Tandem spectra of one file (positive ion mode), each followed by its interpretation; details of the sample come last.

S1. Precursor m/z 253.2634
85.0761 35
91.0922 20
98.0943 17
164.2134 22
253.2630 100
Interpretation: Ion formula probably C16H33N2+. Elutes at 4.6 min. Energy setting: 50.

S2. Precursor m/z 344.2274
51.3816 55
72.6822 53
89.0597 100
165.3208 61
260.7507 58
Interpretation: Ion formula probably C14H34NO8+. A better scan would help confirm this. Some main peaks are unassigned, so the spectrum may be mixed. Elutes at 4.7 min. Energy setting: 50.

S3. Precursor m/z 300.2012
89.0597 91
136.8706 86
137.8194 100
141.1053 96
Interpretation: Ion formula probably C12H30NO7+. A better scan would help confirm this. Some main peaks are unassigned, so the spectrum may be mixed. Elutes at 4.7 min. Energy setting: 50.

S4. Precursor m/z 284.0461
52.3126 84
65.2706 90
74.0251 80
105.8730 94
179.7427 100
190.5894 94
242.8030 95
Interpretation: Composition C9H15KN3O3S+; not identified further. This ion alone may not settle the call. Some main peaks are unassigned, so the spectrum may be mixed. Elutes at 4.7 min. Energy setting: 50.

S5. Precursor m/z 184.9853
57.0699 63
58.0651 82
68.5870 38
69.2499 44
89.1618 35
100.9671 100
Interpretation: Reads as inorganic or metal-containing ion. A better scan would help confirm this. Elutes at 4.7 min. Energy setting: 50.

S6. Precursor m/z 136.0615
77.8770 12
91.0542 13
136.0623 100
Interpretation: Composition C5H6N5+; not identified further. A better scan would help confirm this. Elutes at 4.6 min. Energy setting: 50.

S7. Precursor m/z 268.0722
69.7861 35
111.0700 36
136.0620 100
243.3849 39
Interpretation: Composition C9H15N3NaO3S+; not identified further. This ion alone may not settle the call. The spectrum may be mixed. Elutes at 4.6 min. Energy setting: 50.

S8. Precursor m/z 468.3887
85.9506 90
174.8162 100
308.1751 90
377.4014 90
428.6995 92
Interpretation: Ion formula probably C24H54NO7+. A better scan would help confirm this. Some main peaks are unassigned, so the spectrum may be mixed. Elutes at 4.6 min. Energy setting: 50.

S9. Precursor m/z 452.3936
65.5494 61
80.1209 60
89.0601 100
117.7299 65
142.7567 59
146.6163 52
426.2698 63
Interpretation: Ion formula probably C24H54NO6+. A better scan would help confirm this. Some main peaks are unassigned, so the spectrum may be mixed. Elutes at 4.7 min. Energy setting: 50.

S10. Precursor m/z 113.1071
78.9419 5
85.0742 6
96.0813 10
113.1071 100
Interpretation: Likely formula C6H12N2 ([M+H]+, ion C6H13N2+). Elutes at 4.7 min. Energy setting: 50.

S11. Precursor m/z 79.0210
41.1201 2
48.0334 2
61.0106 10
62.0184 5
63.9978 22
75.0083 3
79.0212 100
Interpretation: Likely Dimethyl sulfoxide, C[S+](C)[O-] (C2H6OS, [M+H]+). Elutes at 4.7 min. Energy setting: 50.
Possible structures for C2H6OS [M+H]+ (probability): Dimethyl sulfoxide, C[S+](C)[O-], p=0.89; other, p=0.11
Annotated peaks: 79.0212 C2H7OS+ (precursor); 61.0106 C2H5S+ (H2O lost)

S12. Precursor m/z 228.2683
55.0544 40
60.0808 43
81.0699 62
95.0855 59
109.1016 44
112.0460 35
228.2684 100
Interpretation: Composition C15H34N+; not identified further. The spectrum may be mixed. Elutes at 4.7 min. Energy setting: 50.

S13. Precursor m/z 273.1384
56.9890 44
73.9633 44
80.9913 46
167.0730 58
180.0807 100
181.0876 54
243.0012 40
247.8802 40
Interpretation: Ion formula probably C19H17N2+. A better scan would help confirm this. Some main peaks are unassigned, so the spectrum may be mixed. Elutes at 4.6 min. Energy setting: 50.

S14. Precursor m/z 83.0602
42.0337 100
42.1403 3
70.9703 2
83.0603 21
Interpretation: Composition C4H7N2+; not identified further. A better scan would help confirm this. Elutes at 4.6 min. Energy setting: 50.
Annotated peaks: 83.0603 C4H7N2+ (precursor); 42.0337 C2H4N+ (C2H3N lost)

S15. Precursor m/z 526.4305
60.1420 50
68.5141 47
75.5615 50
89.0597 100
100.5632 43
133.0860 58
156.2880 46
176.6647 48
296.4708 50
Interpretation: Ion formula probably C27H60NO8+. A better scan would help confirm this. Some main peaks are unassigned, so the spectrum may be mixed. Elutes at 4.7 min. Energy setting: 50.

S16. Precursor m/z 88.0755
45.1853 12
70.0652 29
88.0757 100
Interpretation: Likely formula C4H9NO ([M+H]+, ion C4H10NO+). A better scan would help confirm this. Elutes at 4.7 min. Energy setting: 50.
Possible structures for C4H9NO [M+H]+ (probability): Dimethylacetamide, CC(=O)N(C)C, p=0.22; 3-aminobutan-2-one, CC(=O)C(C)N, p=0.06; pyrrolidin-3-ol, OC1CCNC1, p=0.03; 2-(1-Aziridinyl)ethanol, OCCN1CC1, p=0.03; other, p=0.66
Annotated peaks: 88.0757 C4H10NO+ (precursor); 70.0652 C4H8N+ (H2O lost)

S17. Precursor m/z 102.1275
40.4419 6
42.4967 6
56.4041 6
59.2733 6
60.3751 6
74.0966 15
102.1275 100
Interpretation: Composition C6H16N+; not identified further. A better scan would help confirm this. Elutes at 4.7 min. Energy setting: 50.

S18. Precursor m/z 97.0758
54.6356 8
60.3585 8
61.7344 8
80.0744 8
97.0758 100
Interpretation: Composition C5H9N2+; not identified further. A better scan would help confirm this. Elutes at 4.7 min. Energy setting: 50.

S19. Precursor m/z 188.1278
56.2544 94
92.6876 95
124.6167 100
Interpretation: Composition C9H18NO3+; not identified further. A better scan would help confirm this. Some main peaks are unassigned, so the spectrum may be mixed. Elutes at 4.7 min. Energy setting: 50.

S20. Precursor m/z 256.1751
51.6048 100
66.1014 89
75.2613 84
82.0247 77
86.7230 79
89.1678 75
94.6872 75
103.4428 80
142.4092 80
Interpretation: Composition C10H26NO6+; not identified further. This ion alone may not settle the call. Some main peaks are unassigned, so the spectrum may be mixed. Elutes at 4.7 min. Energy setting: 50.

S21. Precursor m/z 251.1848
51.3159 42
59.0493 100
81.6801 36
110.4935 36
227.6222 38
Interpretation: Composition C12H27O5+; not identified further. A better scan would help confirm this. Some main peaks are unassigned, so the spectrum may be mixed. Elutes at 4.7 min. Energy setting: 50.

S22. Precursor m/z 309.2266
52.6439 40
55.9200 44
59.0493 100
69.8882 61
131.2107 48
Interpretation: Ion formula probably C15H33O6+. Some main peaks are unassigned, so the spectrum may be mixed. Elutes at 4.7 min. Energy setting: 50.

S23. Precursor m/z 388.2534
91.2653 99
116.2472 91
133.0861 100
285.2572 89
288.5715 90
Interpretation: Ion formula probably C16H38NO9+. A better scan would help confirm this. Some main peaks are unassigned, so the spectrum may be mixed. Elutes at 4.7 min. Energy setting: 50.

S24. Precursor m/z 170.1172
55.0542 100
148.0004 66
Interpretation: Composition C9H16NO2+; not identified further. A better scan would help confirm this. Elutes at 4.7 min. Energy setting: 50.
Annotated peaks: 55.0542 C4H7+

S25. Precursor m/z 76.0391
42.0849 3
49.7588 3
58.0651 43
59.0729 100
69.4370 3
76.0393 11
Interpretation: Composition C2H6NO2+; not identified further. Some main peaks are unassigned, so the spectrum may be mixed. The spectrum may be mixed. Elutes at 4.6 min. Energy setting: 50.

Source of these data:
Species: Homo sapiens (uninfected)
Mass spectrometer: Thermo Orbitrap Exploris 240
Health: uninfected
Material: red blood cells
Time: 8 h
Treatment: vehicle (DMSO)
Sample: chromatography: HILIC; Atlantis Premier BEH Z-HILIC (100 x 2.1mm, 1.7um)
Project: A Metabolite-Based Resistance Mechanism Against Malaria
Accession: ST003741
